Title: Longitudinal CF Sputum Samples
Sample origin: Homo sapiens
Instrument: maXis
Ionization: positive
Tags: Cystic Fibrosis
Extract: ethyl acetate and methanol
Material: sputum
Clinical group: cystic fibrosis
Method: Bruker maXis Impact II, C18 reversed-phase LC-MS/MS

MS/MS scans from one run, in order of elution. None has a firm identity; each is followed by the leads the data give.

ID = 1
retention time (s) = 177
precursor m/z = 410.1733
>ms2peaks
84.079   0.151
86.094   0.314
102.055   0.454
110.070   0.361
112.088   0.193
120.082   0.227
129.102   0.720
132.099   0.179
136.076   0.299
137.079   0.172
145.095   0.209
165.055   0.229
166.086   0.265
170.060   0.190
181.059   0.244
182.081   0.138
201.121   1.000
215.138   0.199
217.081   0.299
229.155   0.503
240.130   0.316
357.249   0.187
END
By mass alone: 166.086 C9H12NO2+, 110.070 C5H8N3+, 102.055 C4H8NO2+. Commonly read as 110.070 (histidine immonium), though other structures fit.

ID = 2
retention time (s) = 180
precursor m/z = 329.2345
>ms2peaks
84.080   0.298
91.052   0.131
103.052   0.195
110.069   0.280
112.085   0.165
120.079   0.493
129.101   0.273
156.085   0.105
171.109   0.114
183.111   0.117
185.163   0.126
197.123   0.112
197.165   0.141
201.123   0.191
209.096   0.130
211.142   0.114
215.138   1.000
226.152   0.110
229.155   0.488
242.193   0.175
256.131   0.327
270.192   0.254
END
By mass alone: 84.080 C5H10N+. Commonly read as 84.080 (lysine or pipecolate immonium), though other structures fit.

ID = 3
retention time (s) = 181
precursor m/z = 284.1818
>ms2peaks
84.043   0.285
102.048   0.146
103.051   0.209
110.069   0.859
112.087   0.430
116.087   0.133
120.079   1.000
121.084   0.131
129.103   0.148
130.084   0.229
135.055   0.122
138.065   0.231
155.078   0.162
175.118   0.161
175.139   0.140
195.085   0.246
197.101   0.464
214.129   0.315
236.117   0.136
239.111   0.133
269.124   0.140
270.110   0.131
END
No confident match or formula.

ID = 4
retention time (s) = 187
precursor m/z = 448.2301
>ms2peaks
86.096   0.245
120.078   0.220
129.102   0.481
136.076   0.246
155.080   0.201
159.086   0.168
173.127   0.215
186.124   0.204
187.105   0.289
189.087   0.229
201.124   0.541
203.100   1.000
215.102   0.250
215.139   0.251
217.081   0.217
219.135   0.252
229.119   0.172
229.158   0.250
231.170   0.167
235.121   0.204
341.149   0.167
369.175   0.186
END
By mass alone: 129.102 C6H13N2O+, 86.096 C5H12N+. Commonly read as 86.096 (leucine or isoleucine immonium), though other structures fit.

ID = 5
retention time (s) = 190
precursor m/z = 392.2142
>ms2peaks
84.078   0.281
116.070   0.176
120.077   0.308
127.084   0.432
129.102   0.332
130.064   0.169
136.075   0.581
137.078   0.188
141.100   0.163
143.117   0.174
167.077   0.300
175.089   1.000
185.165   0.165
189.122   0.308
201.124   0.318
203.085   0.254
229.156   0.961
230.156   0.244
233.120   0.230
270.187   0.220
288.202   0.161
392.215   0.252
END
By mass alone: 143.117 C7H15N2O+, 136.075 C8H10NO+, 130.064 C9H8N+, 129.102 C6H13N2O+, 116.070 C5H10NO2+. Commonly read as 136.075 (tyrosine immonium), 130.064 (indole methylene), though other structures fit.

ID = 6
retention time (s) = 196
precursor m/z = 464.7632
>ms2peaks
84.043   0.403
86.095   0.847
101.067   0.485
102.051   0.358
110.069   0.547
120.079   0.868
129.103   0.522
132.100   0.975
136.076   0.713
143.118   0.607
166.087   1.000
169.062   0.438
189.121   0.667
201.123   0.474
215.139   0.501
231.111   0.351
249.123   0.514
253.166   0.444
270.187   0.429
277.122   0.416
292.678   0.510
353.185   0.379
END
By mass alone: 143.118 C7H15N2O+, 84.043 C4H6NO+. Commonly read as 84.043 (glutamate or glutamine fragment), though other structures fit.

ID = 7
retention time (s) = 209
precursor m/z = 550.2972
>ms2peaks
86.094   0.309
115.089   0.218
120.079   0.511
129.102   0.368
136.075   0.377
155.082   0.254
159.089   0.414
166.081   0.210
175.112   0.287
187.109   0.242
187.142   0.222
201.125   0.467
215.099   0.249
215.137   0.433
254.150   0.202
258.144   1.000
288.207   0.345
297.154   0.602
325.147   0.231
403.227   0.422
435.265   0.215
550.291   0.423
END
By mass alone: 136.075 C8H10NO+, 129.102 C6H13N2O+. Commonly read as 136.075 (tyrosine immonium), though other structures fit.

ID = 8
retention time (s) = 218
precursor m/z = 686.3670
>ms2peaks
86.095   0.260 = C5H12N+
120.079   0.326 = C8H10N+
129.100   0.162
215.140   0.157 = C13H17N3+•
217.138   0.189
229.154   0.776 = C11H21N2O3+
243.133   0.213
244.090   0.495 = C9H14N3O5+
286.176   0.145 = C14H20N7+
301.112   0.180
318.177   0.213
326.168   0.193 = C15H24N3O5+
327.128   1.000 = C13H19N4O6+
328.128   0.212
344.193   0.166
345.143   0.599
357.205   0.150
424.153   0.167
440.245   0.236
491.248   0.195
588.308   0.470
589.314   0.287 = C25H45N6O10+
END
Best ion formula, uncertain: C30H52N7O11+. This scan alone may not settle the call.

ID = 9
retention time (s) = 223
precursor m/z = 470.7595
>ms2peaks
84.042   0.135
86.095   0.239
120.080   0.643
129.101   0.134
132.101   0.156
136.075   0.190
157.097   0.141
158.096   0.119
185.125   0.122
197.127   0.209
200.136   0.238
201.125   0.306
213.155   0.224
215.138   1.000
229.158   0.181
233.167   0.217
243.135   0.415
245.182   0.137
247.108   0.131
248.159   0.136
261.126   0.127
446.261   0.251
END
By mass alone: 120.080 C8H10N+, 86.095 C5H12N+. Commonly read as 120.080 (phenylalanine immonium), 86.095 (leucine or isoleucine immonium), though other structures fit.

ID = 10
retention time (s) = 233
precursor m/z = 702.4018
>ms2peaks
120.081   0.111 = C8H10N+
136.075   0.113 = C8H10NO+
159.091   0.089
183.111   0.083 = C9H15N2O2+
197.127   0.132 = C10H17N2O2+
200.139   0.860 = C9H18N3O2+
201.124   0.099
203.103   0.079 = C9H11N6+
215.137   0.216 = C10H19N2O3+
228.133   1.000 = C10H18N3O3+
229.128   0.113 = C9H17N4O3+
231.099   0.124 = C14H15O3+
243.131   0.116
326.169   0.092
329.182   0.079
341.217   0.342
342.203   0.080 = C21H28NO3+
344.185   0.114
362.190   0.191
440.216   0.081
442.264   0.158
457.269   0.082
END
C31H56N7O11+; most likely C31H55N7O11 as [M+H]+. No structure assigned. Class: Carboxylic acids and derivatives.

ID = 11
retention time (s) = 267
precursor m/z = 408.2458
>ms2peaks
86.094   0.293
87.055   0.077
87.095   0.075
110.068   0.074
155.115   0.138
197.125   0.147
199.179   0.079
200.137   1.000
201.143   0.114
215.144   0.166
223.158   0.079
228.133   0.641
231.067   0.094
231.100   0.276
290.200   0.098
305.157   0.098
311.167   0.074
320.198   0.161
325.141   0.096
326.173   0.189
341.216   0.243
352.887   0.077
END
By mass alone: 87.055 C3H7N2O+.

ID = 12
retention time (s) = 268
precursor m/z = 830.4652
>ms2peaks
120.076   0.107 = C3H10N3O2+
136.075   0.127 = C8H10NO+
169.135   0.101
228.170   0.106
230.151   0.112
243.131   0.524
279.134   1.000
281.141   0.093
297.156   0.094
316.146   0.177
328.224   0.198 = C21H30NO2+
356.215   0.524
453.269   0.265 = C22H37N4O6+
454.272   0.157
456.277   0.115
475.257   0.131
476.261   0.106
552.330   0.238
614.356   0.099
669.388   0.105 = C34H57N2O11+
753.869   0.099
827.967   0.148
END
Best ion formula, uncertain: C41H64N7O11+.

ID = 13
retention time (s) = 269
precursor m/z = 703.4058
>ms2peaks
187.109   0.129 = C11H13N3+•
214.118   0.129 = C9H16N3O3+
229.117   0.128
229.152   0.207 = C11H21N2O3+
233.168   0.183
258.103   0.236 = C5H16N5O7+
263.138   1.000 = C14H19N2O3+
280.123   0.158 = C8H18N5O6+
328.190   0.727 = C20H26NO3+
329.188   0.191
376.213   0.139 = C24H28N2O2+•
414.186   0.127
431.199   0.124
435.188   0.145
441.270   0.222
449.760   0.132
450.244   0.264
489.272   0.246
518.271   0.123 = C28H40NO8+
694.397   0.309
694.906   0.125
703.414   0.182
END
Best ion formula, uncertain: C35H55N6O9+. This scan alone may not settle the call.

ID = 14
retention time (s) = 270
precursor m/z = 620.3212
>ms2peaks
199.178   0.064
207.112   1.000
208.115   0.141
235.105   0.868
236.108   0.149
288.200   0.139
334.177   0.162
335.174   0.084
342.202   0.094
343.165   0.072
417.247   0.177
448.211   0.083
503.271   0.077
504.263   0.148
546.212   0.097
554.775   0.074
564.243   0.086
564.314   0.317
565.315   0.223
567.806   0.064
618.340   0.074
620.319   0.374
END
Unassigned.

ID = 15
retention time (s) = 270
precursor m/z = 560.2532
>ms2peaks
86.095   0.081
130.062   0.081
132.078   0.052
136.075   0.047 = C8H10NO+
141.100   0.042
159.090   1.000 = C10H11N2+
160.093   0.119
167.079   0.195 = C6H9N5O+•
169.130   0.035
170.059   0.045 = C11H8NO+
185.162   0.035
187.089   0.073 = C8H15N2OS+
213.091   0.049
215.087   0.089 = C14H15S+
223.107   0.059 = C11H15N2O3+
227.173   0.066 = C12H23N2O2+
243.075   0.048
301.152   0.240
310.153   0.033
318.178   0.082 = C17H24N3O3+
404.206   0.034
510.162   0.034
END
Best ion formula, uncertain: C27H38N5O6S+.

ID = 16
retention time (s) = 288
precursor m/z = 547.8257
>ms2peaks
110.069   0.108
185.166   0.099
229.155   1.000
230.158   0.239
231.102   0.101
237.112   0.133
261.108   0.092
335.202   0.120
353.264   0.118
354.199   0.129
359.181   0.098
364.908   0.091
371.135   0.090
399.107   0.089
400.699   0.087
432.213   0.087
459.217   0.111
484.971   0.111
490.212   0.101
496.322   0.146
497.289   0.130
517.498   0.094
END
No annotation.

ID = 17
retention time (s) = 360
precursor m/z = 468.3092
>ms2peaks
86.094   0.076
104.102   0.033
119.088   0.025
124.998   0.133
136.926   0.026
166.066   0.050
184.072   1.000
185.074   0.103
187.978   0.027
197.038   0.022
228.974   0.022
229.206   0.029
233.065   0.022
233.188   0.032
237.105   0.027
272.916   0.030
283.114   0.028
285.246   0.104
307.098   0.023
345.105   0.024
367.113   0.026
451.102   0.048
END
The ion is C22H47NO7P+. This scan alone may not settle the call.

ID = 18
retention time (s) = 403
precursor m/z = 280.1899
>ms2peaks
108.083   0.042
109.063   0.094 = C7H9O+
109.101   0.032
110.060   0.048
110.099   0.049
111.080   0.046 = C7H11O+
136.113   0.050
136.928   0.060
150.090   0.295 = C9H12NO+
151.097   0.098
152.108   0.076
172.950   0.056
174.987   0.053
192.953   0.034
194.082   0.174
195.085   0.280
196.091   0.100
224.128   1.000 = C12H18NO3+
225.129   0.096
226.134   0.033
251.143   0.066
280.189   0.156 = C16H26NO3+ (precursor)
END
C16H26NO3+; most likely C16H25NO3 as [M+H]+. No structure assigned.

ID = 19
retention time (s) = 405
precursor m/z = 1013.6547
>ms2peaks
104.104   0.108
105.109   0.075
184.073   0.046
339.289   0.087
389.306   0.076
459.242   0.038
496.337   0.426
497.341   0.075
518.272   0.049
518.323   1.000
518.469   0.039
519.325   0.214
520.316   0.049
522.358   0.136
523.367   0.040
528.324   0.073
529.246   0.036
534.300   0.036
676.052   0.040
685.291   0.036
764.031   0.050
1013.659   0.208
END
Best ion formula, uncertain: C48H100N2NaO14P2+.

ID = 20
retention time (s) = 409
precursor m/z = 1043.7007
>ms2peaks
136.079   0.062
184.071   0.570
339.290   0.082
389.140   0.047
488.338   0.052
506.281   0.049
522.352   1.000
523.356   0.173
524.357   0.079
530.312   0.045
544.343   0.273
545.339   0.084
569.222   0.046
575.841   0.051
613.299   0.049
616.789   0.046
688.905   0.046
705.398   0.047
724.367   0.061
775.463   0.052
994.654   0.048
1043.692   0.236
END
The ion is C52H105N2O14P2+. This scan alone may not settle the call. Much of the strong signal is not assigned to this ion.

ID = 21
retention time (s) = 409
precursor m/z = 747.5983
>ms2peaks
184.072   1.000
185.075   0.065
339.290   0.030
340.296   0.022
361.274   0.117
387.285   0.048 = C25H39O3+
390.275   0.036
603.537   0.081
604.546   0.054
605.551   0.296
606.548   0.094
END
Best ion formula, uncertain: C41H84N2O7P+. Another ion of the same compound would help confirm this.

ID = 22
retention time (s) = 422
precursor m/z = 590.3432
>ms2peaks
120.080   0.105 = C8H10N+
162.021   0.243 = C5H8NO3S+
254.280   0.108
269.232   0.110
270.232   0.151 = C20H30+•
295.256   0.115
312.272   1.000
313.269   0.200
340.266   0.090 = C20H38NOS+
341.267   0.104 = C20H37O4+
358.276   0.528 = C20H40NO2S+
359.288   0.143 = C19H39N2O4+
360.267   0.141
387.281   0.101 = C20H39N2O5+
398.270   0.599
399.269   0.091
415.298   0.427
416.302   0.243
417.301   0.096
443.295   0.368
487.277   0.148
515.326   0.091 = C26H47N2O8+
END
C28H52N3O8S+; most likely C28H51N3O8S as [M+H]+. No structure assigned.
